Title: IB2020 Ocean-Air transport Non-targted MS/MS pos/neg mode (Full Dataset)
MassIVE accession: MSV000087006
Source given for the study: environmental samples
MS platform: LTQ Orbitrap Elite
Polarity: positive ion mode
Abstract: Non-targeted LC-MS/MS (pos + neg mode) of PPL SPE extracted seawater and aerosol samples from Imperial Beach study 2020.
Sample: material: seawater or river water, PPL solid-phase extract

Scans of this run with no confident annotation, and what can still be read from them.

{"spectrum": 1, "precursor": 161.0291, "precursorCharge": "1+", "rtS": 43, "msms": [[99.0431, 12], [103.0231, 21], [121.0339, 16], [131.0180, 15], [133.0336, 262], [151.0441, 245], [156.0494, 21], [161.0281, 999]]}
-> Reads as magnesium adduct ion (MgC4H9O5+).

{"spectrum": 2, "precursor": 239.1482, "precursorCharge": "1+", "rtS": 46, "msms": [[89.0589, 999, "C4H9O2+ (C6H14O4 lost)"], [107.0693, 99, "C4H11O3+ (C6H12O3 lost)"], [133.0850, 696, "C6H13O3+ (C4H10O3 lost)"], [151.0949, 75, "C6H15O4+ (C4H8O2 lost)"], [165.0892, 58], [177.1106, 81, "C8H17O4+ (C2H6O2 lost)"], [179.1056, 94], [180.8921, 113], [193.0838, 57], [195.1216, 49, "C8H19O5+ (C2H4O lost)"], [221.1146, 89], [239.1457, 243, "C10H23O6+ (precursor)"]]}
-> [M+H]+ of C10H22O6; best candidate, uncertain: pentaethylene glycol, OCCOCCOCCOCCOCCO.
Possible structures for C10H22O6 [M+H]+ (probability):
pentaethylene glycol, OCCOCCOCCOCCOCCO 0.59
something else 0.41

{"spectrum": 3, "precursor": 296.1342, "precursorCharge": "1+", "rtS": 58, "msms": [[132.1011, 12, "C6H14NO2+ (C5H8O6 lost)"], [176.1271, 5, "C8H18NO3+ (C3H4O5 lost)"], [180.1008, 60, "C10H14NO2+ (CH8O6 lost)"], [190.1073, 6], [204.0855, 5, "C8H14NO5+ (C3H8O3 lost)"], [250.0688, 10], [250.1086, 5], [251.1013, 7], [260.0906, 7], [278.0639, 7], [278.0973, 28], [278.1410, 8], [279.0968, 9], [296.1321, 999, "C11H22NO8+ (precursor)"]]}
-> Ion formula probably C11H22NO8+. This scan alone may not settle the call.
Possible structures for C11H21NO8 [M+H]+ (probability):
bis(2,3-dihydroxypropyl) (2S)-2-aminopentanedioate, NC(CCC(=O)OCC(O)CO)C(=O)OCC(O)CO 0.39
something else 0.61

{"spectrum": 4, "precursor": 333.1643, "precursorCharge": "1+", "rtS": 59, "msms": [[236.1114, 63, "C9H18NO6+ (C5H7NO lost)"], [261.1065, 999, "C10H17N2O6+ (C4H8O lost)"], [301.1375, 106, "C13H21N2O6+ (CH4O lost)"], [333.1618, 59, "C14H25N2O7+ (precursor)"]]}
-> Ion C14H25N2O7+, likely [M+H]+ of C14H24N2O7; structure open. This scan alone may not settle the call.

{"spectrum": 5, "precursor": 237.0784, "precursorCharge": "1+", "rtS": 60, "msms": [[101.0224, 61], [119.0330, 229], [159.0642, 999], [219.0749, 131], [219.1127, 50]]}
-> Tentative formulas, best first: C9H17O5S+ (55% of fragment height). The first would be C9H16O5S as [M+H]+. Assuming C9H17O5S+: peaks explained: 159.0642 C7H11O4+, 119.0330 C4H7O4+, 101.0224 C4H5O3+.

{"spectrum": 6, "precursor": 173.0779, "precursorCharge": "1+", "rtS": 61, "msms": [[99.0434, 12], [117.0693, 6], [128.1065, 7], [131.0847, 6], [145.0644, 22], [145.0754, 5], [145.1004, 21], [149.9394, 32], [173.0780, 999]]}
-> Likely inorganic or metal-containing ion. This scan alone may not settle the call.

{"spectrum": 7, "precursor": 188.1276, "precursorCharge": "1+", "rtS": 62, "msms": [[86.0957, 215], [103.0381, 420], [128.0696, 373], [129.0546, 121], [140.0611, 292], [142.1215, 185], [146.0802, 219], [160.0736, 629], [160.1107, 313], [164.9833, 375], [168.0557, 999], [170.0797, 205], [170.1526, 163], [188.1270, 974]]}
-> Ion formula probably C9H18NO3+.

{"spectrum": 8, "precursor": 264.1585, "precursorCharge": "1+", "rtS": 62, "msms": [[144.0646, 107, "C6H10NO3+ (C9H12 lost)"], [190.0701, 22], [207.1142, 6], [218.1374, 6], [236.0896, 5], [246.0724, 8], [246.1101, 12], [246.1475, 9, "C15H20NO2+ (H2O lost)"], [264.1576, 999, "C15H22NO3+ (precursor)"]]}
-> The ion is C15H22NO3+. This scan alone may not settle the call.

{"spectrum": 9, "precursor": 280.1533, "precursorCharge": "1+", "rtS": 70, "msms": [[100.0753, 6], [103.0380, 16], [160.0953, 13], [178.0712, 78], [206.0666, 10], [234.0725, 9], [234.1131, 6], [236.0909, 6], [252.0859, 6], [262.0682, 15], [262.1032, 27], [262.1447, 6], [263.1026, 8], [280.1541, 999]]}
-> Low-mass fragments fit 160.0953 C7H14NO3+, 103.0380 C4H7O3+, 100.0753 C5H10NO+.

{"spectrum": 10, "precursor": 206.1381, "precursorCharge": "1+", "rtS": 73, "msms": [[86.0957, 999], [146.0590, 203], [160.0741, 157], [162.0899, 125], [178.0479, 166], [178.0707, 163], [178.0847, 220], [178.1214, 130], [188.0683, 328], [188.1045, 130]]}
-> Ion C9H20NO4+, likely [M+H]+ of C9H19NO4; structure open.

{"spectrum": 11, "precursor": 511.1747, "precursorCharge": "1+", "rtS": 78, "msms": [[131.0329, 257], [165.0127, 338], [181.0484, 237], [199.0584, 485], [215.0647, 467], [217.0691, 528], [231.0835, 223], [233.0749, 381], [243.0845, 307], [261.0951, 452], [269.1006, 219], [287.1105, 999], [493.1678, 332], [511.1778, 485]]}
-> Low-mass fragments fit 131.0329 C5H7O4+.

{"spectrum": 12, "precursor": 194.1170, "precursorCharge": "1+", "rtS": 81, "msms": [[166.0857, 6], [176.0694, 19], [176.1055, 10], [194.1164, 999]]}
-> Ion formula probably C11H16NO2+.

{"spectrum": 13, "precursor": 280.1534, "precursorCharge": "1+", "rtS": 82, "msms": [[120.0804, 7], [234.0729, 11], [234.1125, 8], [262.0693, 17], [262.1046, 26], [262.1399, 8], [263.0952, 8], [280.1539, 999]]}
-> The ion is C15H22NO4+. Another ion of the same compound would help confirm this.

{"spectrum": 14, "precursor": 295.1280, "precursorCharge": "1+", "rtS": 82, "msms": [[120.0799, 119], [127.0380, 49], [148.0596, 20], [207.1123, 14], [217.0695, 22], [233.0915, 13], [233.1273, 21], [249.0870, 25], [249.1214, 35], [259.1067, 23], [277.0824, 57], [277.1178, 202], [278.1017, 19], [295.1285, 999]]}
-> Precursor loses 2 H2O to 259.1067, CH2O2 to 249.1214. Low-mass fragments fit 148.0596 C5H10NO4+, 127.0380 C6H7O3+, 120.0799 C8H10N+. Often a marker: 120.0799 (phenylalanine immonium); isomers are possible.

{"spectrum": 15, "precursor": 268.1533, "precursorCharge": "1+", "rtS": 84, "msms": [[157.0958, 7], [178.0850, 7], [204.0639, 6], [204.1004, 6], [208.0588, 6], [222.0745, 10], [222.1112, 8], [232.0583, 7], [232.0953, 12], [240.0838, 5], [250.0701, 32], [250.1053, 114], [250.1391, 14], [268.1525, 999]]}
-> Ion formula probably C14H22NO4+. Another ion of the same compound would help confirm this.

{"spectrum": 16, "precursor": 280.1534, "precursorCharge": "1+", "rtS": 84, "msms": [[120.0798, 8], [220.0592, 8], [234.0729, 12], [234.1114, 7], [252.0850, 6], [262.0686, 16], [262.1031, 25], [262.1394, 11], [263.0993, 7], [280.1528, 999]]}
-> The ion is C15H22NO4+. Another ion of the same compound would help confirm this.

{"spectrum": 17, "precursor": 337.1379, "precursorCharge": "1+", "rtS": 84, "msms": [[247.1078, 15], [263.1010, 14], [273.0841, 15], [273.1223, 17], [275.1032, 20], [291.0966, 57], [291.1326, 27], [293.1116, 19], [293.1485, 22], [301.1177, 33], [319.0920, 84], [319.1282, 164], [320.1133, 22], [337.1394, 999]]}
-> Precursor loses CH2O2 to 291.1326, CH2O2 + H2O to 273.1223.

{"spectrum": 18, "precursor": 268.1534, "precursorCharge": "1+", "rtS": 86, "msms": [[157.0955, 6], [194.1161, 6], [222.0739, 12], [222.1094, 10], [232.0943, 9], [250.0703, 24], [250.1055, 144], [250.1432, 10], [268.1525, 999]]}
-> Ion formula probably C14H22NO4+. Another ion of the same compound would help confirm this.

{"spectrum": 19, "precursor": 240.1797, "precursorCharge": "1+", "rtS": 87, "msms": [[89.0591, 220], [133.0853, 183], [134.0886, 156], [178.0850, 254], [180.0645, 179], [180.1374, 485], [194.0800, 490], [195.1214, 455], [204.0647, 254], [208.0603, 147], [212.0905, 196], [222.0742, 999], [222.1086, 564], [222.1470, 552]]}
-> The ion is C10H26NO5+. This scan alone may not settle the call.

{"spectrum": 20, "precursor": 337.1383, "precursorCharge": "1+", "rtS": 88, "msms": [[273.0844, 14, "C14H13N2O4+ (C2H8O2 lost)"], [273.1217, 15, "C15H17N2O3+ (CH2O2 + H2O lost)"], [275.1363, 17, "C15H19N2O3+ (CH2O3 lost)"], [277.1154, 14, "C14H17N2O4+ (C2H4O2 lost)"], [291.0981, 51], [291.1261, 36], [293.1112, 16, "C14H17N2O5+ (C2H4O lost)"], [301.0792, 16], [301.1156, 41, "C16H17N2O4+ (2 H2O lost)"], [305.1101, 22, "C15H17N2O5+ (CH4O lost)"], [319.0900, 77], [319.1266, 165, "C16H19N2O5+ (H2O lost)"], [320.1108, 17, "C16H18NO6+ (NH3 lost)"], [337.1376, 999, "C16H21N2O6+ (precursor)"]]}
-> Ion formula probably C16H21N2O6+.

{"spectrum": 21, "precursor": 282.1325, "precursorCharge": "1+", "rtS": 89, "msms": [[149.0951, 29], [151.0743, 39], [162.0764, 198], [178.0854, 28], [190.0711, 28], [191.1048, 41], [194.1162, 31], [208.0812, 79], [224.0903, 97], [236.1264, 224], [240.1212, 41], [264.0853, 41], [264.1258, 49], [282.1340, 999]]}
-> Precursor loses C2H2O to 240.1212, CH2O2 to 236.1264. Low-mass fragments fit 162.0764 C7H8N5+, 151.0743 C9H11O2+, 149.0951 C10H13O+.

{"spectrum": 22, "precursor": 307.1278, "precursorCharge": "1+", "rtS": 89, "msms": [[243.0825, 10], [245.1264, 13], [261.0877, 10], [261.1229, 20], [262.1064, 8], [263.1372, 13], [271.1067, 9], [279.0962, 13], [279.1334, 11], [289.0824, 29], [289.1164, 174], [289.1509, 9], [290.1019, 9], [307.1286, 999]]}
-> Tentative formulas, best first: C15H19N2O5+ (44% of fragment height). The first would be C15H18N2O5 as [M+H]+. Assuming C15H19N2O5+: main product ions: 289.1164 C15H17N2O4+, 279.0962 C13H15N2O5+, 271.1067 C15H15N2O3+, 263.1372 C14H19N2O3+, 262.1064 C14H16NO4+, 245.1264 C14H17N2O2+. Precursor loses H2O to 289.1164.

{"spectrum": 23, "precursor": 264.1223, "precursorCharge": "1+", "rtS": 94, "msms": [[196.0941, 5], [218.0792, 13, "C12H12NO3+ (C2H6O lost)"], [218.1163, 11, "C13H16NO2+ (CH2O2 lost)"], [220.1315, 7, "C13H18NO2+ (CO2 lost)"], [222.1106, 7, "C12H16NO3+ (C2H2O lost)"], [236.0892, 11, "C12H14NO4+ (C2H4 lost)"], [236.1275, 5], [246.0734, 15], [246.1097, 70, "C14H16NO3+ (H2O lost)"], [246.1474, 8], [247.0327, 7], [247.1053, 6], [264.1206, 999, "C14H18NO4+ (precursor)"]]}
-> Ion C14H18NO4+, likely [M+H]+ of C14H17NO4; structure open.

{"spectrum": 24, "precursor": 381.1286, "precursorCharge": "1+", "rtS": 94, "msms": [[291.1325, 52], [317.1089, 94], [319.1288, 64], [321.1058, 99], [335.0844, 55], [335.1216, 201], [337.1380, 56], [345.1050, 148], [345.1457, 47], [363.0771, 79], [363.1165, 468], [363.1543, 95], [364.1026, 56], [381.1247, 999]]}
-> Likely metal adduct ion.

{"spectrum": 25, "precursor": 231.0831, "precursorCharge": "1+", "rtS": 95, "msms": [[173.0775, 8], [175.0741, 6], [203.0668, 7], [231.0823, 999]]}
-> Ion C8H16NaO6+, likely [M+Na]+ of C8H16O6; structure open.

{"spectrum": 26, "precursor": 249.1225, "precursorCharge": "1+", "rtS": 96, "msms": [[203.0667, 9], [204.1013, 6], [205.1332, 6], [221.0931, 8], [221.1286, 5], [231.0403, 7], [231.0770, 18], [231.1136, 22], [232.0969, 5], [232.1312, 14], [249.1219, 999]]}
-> The ion is C13H17N2O3+. This scan alone may not settle the call.

{"spectrum": 27, "precursor": 240.1797, "precursorCharge": "1+", "rtS": 97, "msms": [[103.0381, 97, "C4H7O3+ (C6H19NO2 lost)"], [120.0799, 999], [195.1219, 62, "C8H19O5+ (C2H7N lost)"], [222.1103, 47]]}
-> The ion is C10H26NO5+. This scan alone may not settle the call.

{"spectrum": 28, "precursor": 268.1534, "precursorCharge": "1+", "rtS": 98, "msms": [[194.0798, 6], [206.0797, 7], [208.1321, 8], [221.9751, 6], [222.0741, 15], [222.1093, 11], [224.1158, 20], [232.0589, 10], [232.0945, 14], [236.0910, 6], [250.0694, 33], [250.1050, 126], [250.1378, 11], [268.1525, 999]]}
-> The ion is C14H22NO4+. Another ion of the same compound would help confirm this.

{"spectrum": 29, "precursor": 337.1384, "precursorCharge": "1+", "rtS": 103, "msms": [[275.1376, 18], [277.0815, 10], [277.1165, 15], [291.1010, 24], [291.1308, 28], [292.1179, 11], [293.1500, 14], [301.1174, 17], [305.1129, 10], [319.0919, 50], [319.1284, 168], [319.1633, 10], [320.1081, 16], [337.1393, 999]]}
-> Precursor loses 2 H2O to 301.1174, CH2O2 to 291.1308.
